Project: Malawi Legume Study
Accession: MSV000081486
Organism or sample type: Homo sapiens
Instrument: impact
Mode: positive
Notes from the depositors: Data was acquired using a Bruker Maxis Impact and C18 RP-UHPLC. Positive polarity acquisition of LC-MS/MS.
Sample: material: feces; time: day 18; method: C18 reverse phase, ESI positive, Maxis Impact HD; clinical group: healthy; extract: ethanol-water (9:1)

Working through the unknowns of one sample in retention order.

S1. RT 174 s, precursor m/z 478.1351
S above 30% of base peak at m/z 302.104 [C16H16NO5+].
M 5-30% at m/z 113.027, 162.063, 200.111, 228.105, 256.097 [C15H14NO3+], 284.092 [C16H14NO4+], 299.140, 303.104 [C20H15O3+], 478.132 [C22H24NO11+ precursor].
W below 5% at m/z 139.041, 196.075, 212.108 [C14H14NO+], 212.132, 242.081, 476.172.
Call: Tentative composition C22H24NO11+. Confidence 0.52.

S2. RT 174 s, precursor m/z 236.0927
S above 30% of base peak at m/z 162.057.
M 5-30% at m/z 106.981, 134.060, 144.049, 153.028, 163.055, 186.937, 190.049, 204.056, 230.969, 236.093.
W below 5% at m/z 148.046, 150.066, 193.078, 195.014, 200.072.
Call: The ion is C12H14NO4+. This scan alone may not settle the call. Some main peaks are unassigned, so the spectrum may be mixed.

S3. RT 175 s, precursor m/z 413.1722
S above 30% of base peak at m/z 163.041, 251.139 [C13H19N2O3+].
M 5-30% at m/z 89.112, 135.046, 138.059, 235.124 [C16H15N2+], 250.950, 251.286, 252.148, 269.107 [C19H13N2+], 277.120, 284.809, 332.212, 340.013, 351.212, 355.241, 369.362, 395.677.
Call: Tentative composition C22H25N2O6+. Confidence 0.69.
Chance of each structure for C22H24N2O6 [M+H]+: Dicaffeoylputrescine, O=C(C=Cc1ccc(O)c(O)c1)NCCCCNC(=O)C=Cc1ccc(O)c(O)c1 0.32 | O=C(C=Cc1ccc(O)cc1O)NCCCCNC(=O)C=Cc1ccc(O)cc1O 0.03 | none of these 0.65

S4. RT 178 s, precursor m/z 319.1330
S above 30% of base peak at m/z 255.114, 301.124 [C13H21N2O4S+ (H2O lost)], 302.103.
M 5-30% at m/z 162.058 [C6H12NO2S+], 178.066, 185.120, 188.073 [C8H14NO2S+], 189.130 [C10H21OS+], 192.087 [C7H14NO5+], 210.101, 214.099, 228.102, 241.088 [C12H17O3S+ (CH6N2O2 lost)], 256.100 [C12H18NO3S+ (CH5NO2 lost)], 273.931, 283.108, 284.095 [C13H18NO4S+ (H2O + NH3 lost)], 303.105.
Call: Tentative composition C13H23N2O5S+. Confidence 0.55.

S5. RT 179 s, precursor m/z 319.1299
S above 30% of base peak at m/z 255.113 [C15H15N2O2+ (CH2O2 + H2O lost)], 256.101, 301.118 [C16H17N2O4+ (H2O lost)], 302.107.
M 5-30% at m/z 162.061, 176.930, 183.093 [C12H11N2+], 188.068, 214.081, 227.117 [C14H15N2O+ (C2H4O4 lost)], 228.102 [C14H14NO2+ (C2H5NO3 lost)], 240.089, 241.098 [C14H13N2O2+ (C2H6O3 lost)], 257.098, 274.107 [C15H16NO4+ (CH3NO lost)], 283.106 [C16H15N2O3+ (2 H2O lost)], 284.104, 304.120.
Call: C16H19N2O5+; most likely C16H18N2O5 as [M+H]+. No structure assigned. Confidence 0.77.

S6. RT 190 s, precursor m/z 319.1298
S above 30% of base peak at m/z 256.099, 284.093 [C16H14NO4+ (H2O + NH3 lost)], 302.103 [C16H16NO5+ (NH3 lost)], 319.130 [C16H19N2O5+ precursor].
M 5-30% at m/z 138.057, 160.079, 184.061 [C8H10NO4+], 188.073, 200.110, 214.087 [C13H12NO2+], 228.105, 255.114 [C15H15N2O2+ (CH2O2 + H2O lost)], 257.101, 274.107 [C15H16NO4+ (CH3NO lost)], 285.094, 299.142, 303.107.
W below 5% at m/z 227.125.
Call: Tentative composition C16H19N2O5+. This scan alone may not settle the call. Confidence 0.75.

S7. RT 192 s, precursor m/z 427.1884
S above 30% of base peak at m/z 145.031, 177.056, 251.142 [C18H19O+], 265.156 [C14H21N2O3+], 427.189 [C23H27N2O6+ precursor].
M 5-30% at m/z 86.102, 117.039, 163.039 [C9H7O3+], 178.061, 252.142, 266.157, 277.117 [C14H17N2O4+], 278.124, 288.693, 305.048, 331.163 [C18H23N2O4+ (C5H4O2 lost)], 339.226, 364.138.
Call: C23H27N2O6+; most likely C23H26N2O6 as [M+H]+. No structure assigned. Confidence 0.83.
Chance of each structure for C23H26N2O6 [M+H]+: COc1cc(C=CC(=O)NCCCNC(=O)C=Cc2ccc(O)c(OC)c2)ccc1O 0.08 | COc1ccc(C=CC(=O)NCCCNC(=O)C=Cc2ccc(OC)c(O)c2)cc1O 0.05 | COc1ccc(C=CC(=O)NCCCCNC(=O)C=Cc2ccc(O)c(O)c2)cc1O (in silico) 0.04 | COc1cc(C=CC(=O)NCCCCNC(=O)C=Cc2ccc(O)c(O)c2)ccc1O (in silico) 0.04 | COc1cc(C=CC(=O)NCCCCNC(=O)C=Cc2ccc(O)cc2O)ccc1O (in silico) 0.03 | none of these 0.76

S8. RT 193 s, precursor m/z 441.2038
S above 30% of base peak at m/z 145.032, 177.058, 265.154 [C14H21N2O3+].
M 5-30% at m/z 120.084, 128.994 [C3HN2O4+], 149.061, 151.073, 178.060, 179.014, 198.948, 229.929, 248.120, 322.113, 355.159, 381.249, 394.017, 400.958, 404.890.
Call: Likely Diferuloyl putrescine, COc1cc(C=CC(=O)NCCCCNC(=O)C=Cc2ccc(O)c(OC)c2)ccc1O or a close isomer (C24H28N2O6, [M+H]+). Confidence 0.74.
Chance of each structure for C24H28N2O6 [M+H]+: Diferuloyl putrescine, COc1cc(C=CC(=O)NCCCCNC(=O)C=Cc2ccc(O)c(OC)c2)ccc1O 0.44 | COc1ccc(C=CC(=O)NCCCCNC(=O)C=Cc2ccc(OC)c(O)c2)cc1O 0.12 | COc1cc(C=CC(=O)N(CCCCN)C(=O)C=Cc2ccc(O)c(OC)c2)ccc1O 0.03 | COc1cc(C=CC(=O)NCCCCNC(=O)C=Cc2cccc(O)c2OC)ccc1O 0.03 | none of these 0.38

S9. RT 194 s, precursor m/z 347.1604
S above 30% of base peak at m/z 241.096 [C14H13N2O2+], 283.109 [C16H15N2O3+ (C2H8O2 lost)], 301.116 [C16H17N2O4+ (C2H6O lost)].
M 5-30% at m/z 95.090, 155.113, 169.125, 184.095, 212.100, 227.082 [C13H11N2O2+], 229.097 [C13H13N2O2+], 238.116, 240.093, 242.118 [C15H16NO2+], 254.928, 255.112 [C15H15N2O2+ (C3H8O3 lost)], 284.108, 302.126, 338.126.
Call: Tentative composition C18H23N2O5+. Confidence 0.57.
Chance of each structure for C18H22N2O5 [M+H]+: CCOC(=O)C1C(c2ccc(OC)cc2)c2c([nH][nH]c2=O)CC1(C)O 0.07 | CCOC(=O)C1C(c2cccc(OC)c2)c2c([nH][nH]c2=O)CC1(C)O 0.04 | CCOC(=O)c1c(C(=O)O)nn(-c2ccc(OC)cc2)c1CC(C)C 0.03 | none of these 0.86

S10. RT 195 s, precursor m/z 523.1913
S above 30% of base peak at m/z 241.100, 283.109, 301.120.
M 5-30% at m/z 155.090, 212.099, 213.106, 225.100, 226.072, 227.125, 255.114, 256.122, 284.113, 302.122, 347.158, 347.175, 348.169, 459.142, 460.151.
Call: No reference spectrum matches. No formula scored well. Precursor loses C6H8O6 to 347.158.

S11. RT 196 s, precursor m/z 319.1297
S above 30% of base peak at m/z 256.098 [C15H14NO3+ (CH5NO2 lost)], 302.103 [C16H16NO5+ (NH3 lost)], 319.128 [C16H19N2O5+ precursor].
M 5-30% at m/z 136.077, 138.059, 162.057, 188.072 [C11H10NO2+], 189.072, 200.110, 214.088 [C13H12NO2+], 227.118 [C14H15N2O+ (C2H4O4 lost)], 228.105, 257.104, 273.121 [C15H17N2O3+ (CH2O2 lost)], 274.105, 284.096, 299.143, 303.106.
Call: Tentative composition C16H19N2O5+. This scan alone may not settle the call. Confidence 0.79.

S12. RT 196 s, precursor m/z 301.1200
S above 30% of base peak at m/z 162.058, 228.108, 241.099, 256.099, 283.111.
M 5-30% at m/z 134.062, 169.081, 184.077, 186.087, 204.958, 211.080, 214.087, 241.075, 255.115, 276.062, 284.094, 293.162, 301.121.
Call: The ion is C16H17N2O4+. This scan alone may not settle the call. Some main peaks are unassigned, so the spectrum may be mixed.

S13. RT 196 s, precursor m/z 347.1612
S above 30% of base peak at m/z 241.097 [C14H13N2O2+], 283.108 [C16H15N2O3+ (C2H8O2 lost)], 301.119 [C16H17N2O4+ (C2H6O lost)].
M 5-30% at m/z 88.046, 154.068, 168.083, 170.102, 197.075, 212.103, 226.077, 240.089, 242.096, 262.926, 273.058, 284.108, 302.112, 319.086, 325.074.
Call: Tentative composition C18H23N2O5+. Confidence 0.55.

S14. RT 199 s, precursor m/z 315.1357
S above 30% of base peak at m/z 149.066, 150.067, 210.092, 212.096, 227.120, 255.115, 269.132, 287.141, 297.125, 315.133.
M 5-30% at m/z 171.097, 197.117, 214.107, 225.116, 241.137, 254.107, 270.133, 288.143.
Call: Tentative composition C17H19N2O4+.

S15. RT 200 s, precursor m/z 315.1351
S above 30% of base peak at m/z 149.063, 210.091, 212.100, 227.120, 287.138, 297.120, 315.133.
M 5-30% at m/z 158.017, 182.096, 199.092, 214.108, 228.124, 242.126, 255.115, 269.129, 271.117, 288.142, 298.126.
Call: C17H19N2O4+; most likely C17H18N2O4 as [M+H]+. No structure assigned.

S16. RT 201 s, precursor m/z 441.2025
S above 30% of base peak at m/z 177.058, 265.154 [C14H21N2O3+], 441.197.
M 5-30% at m/z 89.106, 117.036, 129.110, 145.032, 157.821, 248.180, 270.016, 306.049, 324.068, 326.860, 339.209 [C21H27N2O2+], 357.084, 365.116, 369.854, 373.425.
Call: Likely Diferuloyl putrescine, COc1cc(C=CC(=O)NCCCCNC(=O)C=Cc2ccc(O)c(OC)c2)ccc1O or a close isomer (C24H28N2O6, [M+H]+). Confidence 0.74.
Chance of each structure for C24H28N2O6 [M+H]+: Diferuloyl putrescine, COc1cc(C=CC(=O)NCCCCNC(=O)C=Cc2ccc(O)c(OC)c2)ccc1O 0.45 | none of these 0.55

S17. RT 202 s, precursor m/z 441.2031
S above 30% of base peak at m/z 145.032, 177.058.
M 5-30% at m/z 178.062, 265.156 [C14H21N2O3+], 266.158, 301.128, 441.202 [C24H29N2O6+ precursor].
W below 5% at m/z 117.038, 145.092, 149.060 [C9H9O2+], 176.932, 209.113, 250.120, 260.927, 275.140, 283.145, 284.965, 291.136.
Call: [M+H]+ of C24H28N2O6, probably Diferuloyl putrescine, COc1cc(C=CC(=O)NCCCCNC(=O)C=Cc2ccc(O)c(OC)c2)ccc1O. Confidence 0.79.
Chance of each structure for C24H28N2O6 [M+H]+: Diferuloyl putrescine, COc1cc(C=CC(=O)NCCCCNC(=O)C=Cc2ccc(O)c(OC)c2)ccc1O 0.79 | none of these 0.21

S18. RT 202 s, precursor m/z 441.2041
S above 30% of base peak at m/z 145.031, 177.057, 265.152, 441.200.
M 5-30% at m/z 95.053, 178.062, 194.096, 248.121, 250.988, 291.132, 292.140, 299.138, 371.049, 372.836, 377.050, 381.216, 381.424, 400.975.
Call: Likely Diferuloyl putrescine, COc1cc(C=CC(=O)NCCCCNC(=O)C=Cc2ccc(O)c(OC)c2)ccc1O or a close isomer (C24H28N2O6, [M+H]+).

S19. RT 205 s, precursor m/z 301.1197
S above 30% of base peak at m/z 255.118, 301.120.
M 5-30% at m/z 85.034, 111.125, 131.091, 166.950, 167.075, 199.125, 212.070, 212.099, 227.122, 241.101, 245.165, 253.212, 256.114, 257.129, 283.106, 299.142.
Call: The ion is C16H17N2O4+. This scan alone may not settle the call.

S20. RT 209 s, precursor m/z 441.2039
S above 30% of base peak at m/z 177.057, 265.154 [C14H21N2O3+].
M 5-30% at m/z 145.031, 178.061, 266.162, 291.134 [C15H19N2O4+], 441.203 [C24H29N2O6+ precursor].
W below 5% at m/z 257.196, 375.211, 401.036.
Call: [M+H]+ of C24H28N2O6; a weak lead is Diferuloyl putrescine, COc1cc(C=CC(=O)NCCCCNC(=O)C=Cc2ccc(O)c(OC)c2)ccc1O or something close to it. This scan alone may not settle the call. Confidence 0.69.
Chance of each structure for C24H28N2O6 [M+H]+: Diferuloyl putrescine, COc1cc(C=CC(=O)NCCCCNC(=O)C=Cc2ccc(O)c(OC)c2)ccc1O 0.40 | COc1ccc(C=CC(=O)NCCCCNC(=O)C=Cc2ccc(OC)c(O)c2)cc1O 0.12 | COc1cc(C=CC(=O)NCCCCNC(=O)C=Cc2cccc(O)c2OC)ccc1O 0.03 | COc1cc(C=CC(=O)N(CCCCN)C(=O)C=Cc2ccc(O)c(OC)c2)ccc1O 0.03 | none of these 0.42

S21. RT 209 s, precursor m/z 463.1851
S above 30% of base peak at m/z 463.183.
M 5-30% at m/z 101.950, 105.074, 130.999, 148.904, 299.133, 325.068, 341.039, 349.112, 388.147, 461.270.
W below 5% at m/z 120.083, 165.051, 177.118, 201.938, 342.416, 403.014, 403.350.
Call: The ion is C24H28N2NaO6+. This scan alone may not settle the call.

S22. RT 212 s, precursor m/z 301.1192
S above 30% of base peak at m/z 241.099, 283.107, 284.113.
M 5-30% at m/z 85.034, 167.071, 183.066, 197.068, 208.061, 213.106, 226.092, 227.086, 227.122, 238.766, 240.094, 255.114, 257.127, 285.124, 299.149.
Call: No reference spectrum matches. No formula scored well. Precursor loses H2O to 283.107, CH2O2 to 255.114, C2H4O2 to 241.099.

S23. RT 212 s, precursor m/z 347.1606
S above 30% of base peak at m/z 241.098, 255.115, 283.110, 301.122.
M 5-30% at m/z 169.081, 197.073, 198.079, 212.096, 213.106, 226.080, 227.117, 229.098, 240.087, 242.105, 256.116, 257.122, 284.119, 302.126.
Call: Tentative composition C18H23N2O5+. This scan alone may not settle the call. Some main peaks are unassigned, so the spectrum may be mixed.

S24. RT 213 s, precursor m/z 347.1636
S above 30% of base peak at m/z 255.113 [C15H15N2O2+ (C3H8O3 lost)], 301.118 [C16H17N2O4+ (C2H6O lost)].
M 5-30% at m/z 166.003, 175.057, 193.947, 212.105, 213.098, 226.089, 227.118 [C14H15N2O+], 241.102, 256.046, 262.055, 283.055, 283.112, 302.102 [C16H16NO5+ (C2H7N lost)], 315.177, 316.114, 339.143.
Call: Tentative composition C18H23N2O5+. This scan alone may not settle the call. Confidence 0.76.

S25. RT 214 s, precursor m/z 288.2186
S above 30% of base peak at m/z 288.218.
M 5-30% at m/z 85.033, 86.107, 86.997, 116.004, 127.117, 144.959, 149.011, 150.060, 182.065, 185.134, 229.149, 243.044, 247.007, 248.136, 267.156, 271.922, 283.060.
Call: The ion is C15H30NO4+. This scan alone may not settle the call.
